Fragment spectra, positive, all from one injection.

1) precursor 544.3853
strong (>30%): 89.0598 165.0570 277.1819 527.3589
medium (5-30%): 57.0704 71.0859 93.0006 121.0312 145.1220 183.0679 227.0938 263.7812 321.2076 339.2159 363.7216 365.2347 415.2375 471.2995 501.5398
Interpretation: Likely formula C26H54O8S ([M+NH4]+, ion C26H58NO8S+). Observed at 19.4 min.

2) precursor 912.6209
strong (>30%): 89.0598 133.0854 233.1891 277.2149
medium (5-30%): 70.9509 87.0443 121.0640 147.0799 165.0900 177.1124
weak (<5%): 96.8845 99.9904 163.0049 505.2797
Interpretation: Likely formula C46H86O16 ([M+NH4]+, ion C46H90NO16+). (p = 0.83). Observed at 19.6 min.
Assigned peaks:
- m/z 277.2149 C18H29O2+
- m/z 233.1891 C16H25O+
- m/z 177.1124 C8H17O4+
- m/z 165.0900 C10H13O2+
- m/z 147.0799 C10H11O+
- m/z 133.0854 C6H13O3+
- m/z 121.0640 C8H9O+
- m/z 89.0598 C4H9O2+
- m/z 87.0443 C4H7O2+
Candidates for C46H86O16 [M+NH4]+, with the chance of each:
- CCCCCCCCCCc1ccc(OCCOCCOCCOCCOCCOCCOCCOCCOCCOCCOCCOCCOCCOCCOCCO)cc1 (in silico) 0.07
- CCOCCOCCOCCOCCOCCOCCOCCOCCOCCOCCOCCOCCOCCOCCOCCOc1ccc(C(C)(C)CC(C)(C)C)cc1 (in silico) 0.06
- CCCCCCCCc1ccc(OCCOCCOCCOCCOCCOCCOCCOCCOCCOCCOCCOCCOCCOCCOCCOCC)cc1 (in silico) 0.04
- something else 0.83

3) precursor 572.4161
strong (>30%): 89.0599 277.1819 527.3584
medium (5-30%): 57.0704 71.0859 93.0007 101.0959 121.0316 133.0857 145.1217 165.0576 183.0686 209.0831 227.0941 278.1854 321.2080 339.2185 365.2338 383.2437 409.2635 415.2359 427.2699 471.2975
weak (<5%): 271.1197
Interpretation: Low-mass fragments fit 145.1217 C8H17O2+, 133.0857 C6H13O3+, 101.0959 C6H13O+, 89.0599 C4H9O2+, 71.0859 C5H11+. Observed at 19.4 min.

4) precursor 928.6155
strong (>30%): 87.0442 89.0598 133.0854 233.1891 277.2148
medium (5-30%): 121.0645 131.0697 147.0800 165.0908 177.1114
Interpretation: Tentatively CC(C)(C)CC(C)(C)c1ccc(OCCOCCOCCOCCOCCOCCOCCOCCOCCOCCOCCOCCOCCOCCOCCOCCO)cc1 or a related isomer (C46H86O17, [M+NH4]+). (p = 0.50). Observed at 19.5 min.
Assigned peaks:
- m/z 233.1891 C16H25O+
- m/z 177.1114 C8H17O4+
- m/z 165.0908 C10H13O2+
- m/z 147.0800 C10H11O+
- m/z 133.0854 C6H13O3+
- m/z 131.0697 C6H11O3+
- m/z 121.0645 C8H9O+
- m/z 89.0598 C4H9O2+
- m/z 87.0442 C4H7O2+
Candidates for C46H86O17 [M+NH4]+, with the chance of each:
- CC(C)(C)CC(C)(C)c1ccc(OCCOCCOCCOCCOCCOCCOCCOCCOCCOCCOCCOCCOCCOCCOCCOCCO)cc1 0.32
- CCCCCCCCc1ccc(OCCOCCOCCOCCOCCOCCOCCOCCOCCOCCOCCOCCOCCOCCOCCOCCO)cc1 0.14
- something else 0.54

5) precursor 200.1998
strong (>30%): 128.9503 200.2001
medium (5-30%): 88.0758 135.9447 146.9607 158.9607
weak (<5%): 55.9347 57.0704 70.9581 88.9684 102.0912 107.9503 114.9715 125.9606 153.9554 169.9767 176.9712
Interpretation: Best ion formula, uncertain: C12H26NO+. Observed at 19.3 min.

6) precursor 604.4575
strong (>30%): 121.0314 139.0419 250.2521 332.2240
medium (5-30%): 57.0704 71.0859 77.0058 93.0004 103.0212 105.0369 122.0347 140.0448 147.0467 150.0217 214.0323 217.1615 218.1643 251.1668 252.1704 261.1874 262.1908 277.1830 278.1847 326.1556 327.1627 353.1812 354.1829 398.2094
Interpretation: Likely formula C33H65NO6S ([M+H]+, ion C33H66NO6S+). (p = 0.77). Observed at 19.5 min.
Assigned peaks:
- m/z 332.2240 C17H34NO3S+
- m/z 327.1627 C17H27O4S+
- m/z 277.1830 C14H29O3S+
- m/z 261.1874 C14H29O2S+
- m/z 251.1668 C12H27O3S+
- m/z 250.2521 C17H32N+
- m/z 217.1615 C12H25OS+
- m/z 150.0217 C4H8NO3S+
- m/z 147.0467 C6H11O2S+
- m/z 139.0419 C4H11O3S+
- m/z 121.0314 C4H9O2S+
- m/z 105.0369 C4H9OS+
- m/z 103.0212 C4H7OS+
- m/z 93.0004 C2H5O2S+
- m/z 77.0058 C2H5OS+
- m/z 71.0859 C5H11+
- m/z 57.0704 C4H9+
Candidates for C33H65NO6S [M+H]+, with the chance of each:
- CC(C)CCCCCCCCCC=CC(O)C(CS(=O)(=O)O)NC(=O)C(O)CCCCCCCCCCCC(C)C (in silico) 0.16
- something else 0.84

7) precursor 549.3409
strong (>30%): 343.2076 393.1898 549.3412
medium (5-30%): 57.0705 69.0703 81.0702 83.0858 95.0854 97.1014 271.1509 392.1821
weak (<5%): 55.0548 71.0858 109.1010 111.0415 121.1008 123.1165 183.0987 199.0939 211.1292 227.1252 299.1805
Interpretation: Likely formula C26H54O8S ([M+Na]+, ion C26H54NaO8S+). This ion alone may not settle the call. (p = 0.75). Observed at 19.4 min.
Assigned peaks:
- m/z 549.3412 C26H54NaO8S+ (precursor)
- m/z 343.2076 C16H32NaO6+
- m/z 199.0939 C8H16NaO4+
- m/z 183.0987 C8H16NaO3+
- m/z 111.0415 C4H8NaO2+
- m/z 109.1010 C8H13+
- m/z 97.1014 C7H13+
- m/z 95.0854 C7H11+
- m/z 83.0858 C6H11+
- m/z 81.0702 C6H9+
- m/z 71.0858 C5H11+
- m/z 69.0703 C5H9+
- m/z 57.0705 C4H9+

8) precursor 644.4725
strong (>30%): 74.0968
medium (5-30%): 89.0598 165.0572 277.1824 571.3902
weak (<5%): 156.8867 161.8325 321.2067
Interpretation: Low-mass fragments fit 89.0598 C4H9O2+, 74.0968 C4H12N+. Observed at 19.3 min.

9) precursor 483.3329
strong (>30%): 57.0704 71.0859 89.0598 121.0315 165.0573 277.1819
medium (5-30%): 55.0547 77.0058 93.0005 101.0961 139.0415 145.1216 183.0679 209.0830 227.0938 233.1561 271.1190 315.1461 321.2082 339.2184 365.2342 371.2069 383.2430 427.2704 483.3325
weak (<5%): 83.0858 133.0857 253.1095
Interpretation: Best ion formula, uncertain: C24H51O7S+. This ion alone may not settle the call. (p = 0.66). Observed at 19.6 min.
Assigned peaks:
- m/z 483.3325 C24H51O7S+ (precursor)
- m/z 365.2342 C18H37O5S+
- m/z 321.2082 C16H33O4S+
- m/z 315.1461 C12H27O7S+
- m/z 277.1819 C14H29O3S+
- m/z 233.1561 C12H25O2S+
- m/z 227.0938 C8H19O5S+
- m/z 209.0830 C8H17O4S+
- m/z 183.0679 C6H15O4S+
- m/z 165.0573 C6H13O3S+
- m/z 145.1216 C8H17O2+
- m/z 139.0415 C4H11O3S+
- m/z 121.0315 C4H9O2S+
- m/z 101.0961 C6H13O+
- m/z 93.0005 C2H5O2S+
- m/z 83.0858 C6H11+
- m/z 77.0058 C2H5OS+
- m/z 71.0859 C5H11+
- m/z 57.0704 C4H9+
- m/z 55.0547 C4H7+

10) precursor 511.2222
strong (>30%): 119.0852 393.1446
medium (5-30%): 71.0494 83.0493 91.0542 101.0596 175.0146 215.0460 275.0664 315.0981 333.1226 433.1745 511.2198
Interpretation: Best ion formula, uncertain: C29H36O6P+. (p = 0.78). Observed at 19.5 min.
Assigned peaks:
- m/z 511.2198 C29H36O6P+ (precursor)
- m/z 393.1446 C20H26O6P+
- m/z 315.0981 C14H20O6P+
- m/z 215.0460 C9H12O4P+
- m/z 175.0146 C6H8O4P+
- m/z 119.0852 C9H11+
- m/z 101.0596 C5H9O2+
- m/z 91.0542 C7H7+
- m/z 83.0493 C5H7O+
- m/z 71.0494 C4H7O+
Candidates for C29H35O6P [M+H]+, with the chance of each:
- CC(C)(c1ccccc1)c1ccc(OP2(=O)OCC(CO)(CO)CO2)c(C(C)(C)c2ccccc2)c1 (in silico) 0.10
- something else 0.90

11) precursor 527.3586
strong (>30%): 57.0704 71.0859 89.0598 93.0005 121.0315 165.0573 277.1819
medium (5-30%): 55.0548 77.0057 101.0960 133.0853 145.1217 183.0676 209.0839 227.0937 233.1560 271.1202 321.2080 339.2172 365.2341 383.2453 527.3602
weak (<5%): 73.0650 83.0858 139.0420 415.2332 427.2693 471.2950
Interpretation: Best ion formula, uncertain: C26H55O8S+. This ion alone may not settle the call. (p = 0.89). Observed at 19.4 min.
Assigned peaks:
- m/z 527.3602 C26H55O8S+ (precursor)
- m/z 383.2453 C18H39O6S+
- m/z 365.2341 C18H37O5S+
- m/z 321.2080 C16H33O4S+
- m/z 277.1819 C14H29O3S+
- m/z 271.1202 C10H23O6S+
- m/z 233.1560 C12H25O2S+
- m/z 227.0937 C8H19O5S+
- m/z 209.0839 C8H17O4S+
- m/z 183.0676 C6H15O4S+
- m/z 165.0573 C6H13O3S+
- m/z 145.1217 C8H17O2+
- m/z 133.0853 C6H13O3+
- m/z 121.0315 C4H9O2S+
- m/z 101.0960 C6H13O+
- m/z 93.0005 C2H5O2S+
- m/z 89.0598 C4H9O2+
- m/z 83.0858 C6H11+
- m/z 77.0057 C2H5OS+
- m/z 71.0859 C5H11+
- m/z 57.0704 C4H9+
- m/z 55.0548 C4H7+

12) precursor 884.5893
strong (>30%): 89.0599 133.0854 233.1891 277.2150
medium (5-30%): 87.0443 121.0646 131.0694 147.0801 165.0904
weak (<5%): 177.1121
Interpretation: [M+NH4]+ of C44H82O16; best candidate, uncertain: CC(C)(C)CC(C)(C)c1ccc(OCCOCCOCCOCCOCCOCCOCCOCCOCCOCCOCCOCCOCCOCCOCCO)cc1. (p = 0.55). Observed at 19.6 min.
Assigned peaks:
- m/z 277.2150 C18H29O2+
- m/z 233.1891 C16H25O+
- m/z 177.1121 C8H17O4+
- m/z 165.0904 C10H13O2+
- m/z 147.0801 C10H11O+
- m/z 133.0854 C6H13O3+
- m/z 131.0694 C6H11O3+
- m/z 121.0646 C8H9O+
- m/z 89.0599 C4H9O2+
- m/z 87.0443 C4H7O2+
Candidates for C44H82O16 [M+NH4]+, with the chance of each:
- CC(C)(C)CC(C)(C)c1ccc(OCCOCCOCCOCCOCCOCCOCCOCCOCCOCCOCCOCCOCCOCCOCCO)cc1 0.55
- something else 0.45

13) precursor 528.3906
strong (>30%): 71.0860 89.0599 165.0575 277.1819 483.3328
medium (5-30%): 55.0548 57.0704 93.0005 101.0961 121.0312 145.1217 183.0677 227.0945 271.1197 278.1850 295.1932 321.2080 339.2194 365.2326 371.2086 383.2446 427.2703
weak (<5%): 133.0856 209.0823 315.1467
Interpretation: Low-mass fragments fit 145.1217 C8H17O2+, 101.0961 C6H13O+, 89.0599 C4H9O2+. Observed at 19.6 min.

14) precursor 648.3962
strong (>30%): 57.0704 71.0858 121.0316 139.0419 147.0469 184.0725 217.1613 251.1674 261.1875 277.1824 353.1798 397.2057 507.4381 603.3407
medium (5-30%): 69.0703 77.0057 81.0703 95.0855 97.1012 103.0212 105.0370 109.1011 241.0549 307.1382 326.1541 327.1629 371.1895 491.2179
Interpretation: Losses from the precursor: C2H7N to 603.3407. Low-mass fragments fit 109.1011 C8H13+, 97.1012 C7H13+, 95.0855 C7H11+, 81.0703 C6H9+, 71.0858 C5H11+, 69.0703 C5H9+. Observed at 19.5 min.

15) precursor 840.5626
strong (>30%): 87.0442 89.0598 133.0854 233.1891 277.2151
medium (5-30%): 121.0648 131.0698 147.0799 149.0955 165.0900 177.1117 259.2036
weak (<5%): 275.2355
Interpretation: Likely formula C42H78O15 ([M+NH4]+, ion C42H82NO15+). (p = 0.73). Observed at 19.7 min.
Assigned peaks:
- m/z 277.2151 C18H29O2+
- m/z 233.1891 C16H25O+
- m/z 177.1117 C8H17O4+
- m/z 165.0900 C10H13O2+
- m/z 149.0955 C10H13O+
- m/z 147.0799 C10H11O+
- m/z 133.0854 C6H13O3+
- m/z 131.0698 C6H11O3+
- m/z 121.0648 C8H9O+
- m/z 89.0598 C4H9O2+
- m/z 87.0442 C4H7O2+
Candidates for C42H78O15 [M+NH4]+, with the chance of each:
- Triton X-100.14, CC(C)(C)CC(C)(C)c1ccc(OCCOCCOCCOCCOCCOCCOCCOCCOCCOCCOCCOCCOCCOCCO)cc1 0.30
- CCCCCCCCc1ccc(OCCOCCOCCOCCOCCOCCOCCOCCOCCOCCOCCOCCOCCOCCO)cc1 0.15
- something else 0.55

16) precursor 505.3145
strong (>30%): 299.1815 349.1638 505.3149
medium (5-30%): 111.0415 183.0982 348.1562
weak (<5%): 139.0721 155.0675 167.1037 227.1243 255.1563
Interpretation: Best ion formula, uncertain: C24H50NaO7S+. (p = 0.57). Observed at 19.6 min.
Assigned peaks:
- m/z 505.3149 C24H50NaO7S+ (precursor)
- m/z 299.1815 C14H28NaO5+
- m/z 183.0982 C8H16NaO3+
- m/z 167.1037 C8H16NaO2+
- m/z 155.0675 C6H12NaO3+
- m/z 139.0721 C6H12NaO2+
- m/z 111.0415 C4H8NaO2+

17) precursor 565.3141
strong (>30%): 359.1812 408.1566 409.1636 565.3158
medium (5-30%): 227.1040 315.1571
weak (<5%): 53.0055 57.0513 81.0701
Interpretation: Best ion formula, uncertain: C26H54KO8S+. This ion alone may not settle the call. Observed at 19.5 min.

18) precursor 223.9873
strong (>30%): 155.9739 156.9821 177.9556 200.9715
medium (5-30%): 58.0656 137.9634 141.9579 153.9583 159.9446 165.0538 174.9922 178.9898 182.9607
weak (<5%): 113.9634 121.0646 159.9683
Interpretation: Likely inorganic or metal-containing ion. (p = 0.80). Observed at 19.5 min.

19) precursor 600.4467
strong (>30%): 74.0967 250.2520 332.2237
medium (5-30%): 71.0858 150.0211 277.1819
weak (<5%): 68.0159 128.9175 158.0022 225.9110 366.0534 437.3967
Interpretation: Low-mass fragments fit 74.0967 C4H12N+, 71.0858 C5H11+. Observed at 19.5 min.

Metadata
Organism: Maribacter aestuarii
MS platform: Q Exactive Plus
Preparation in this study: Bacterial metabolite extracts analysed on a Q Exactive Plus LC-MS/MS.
Material: bacterial metabolite extract
Setting: Wadden Sea isolate
Data set: microbeMASST submission MPI Bremen
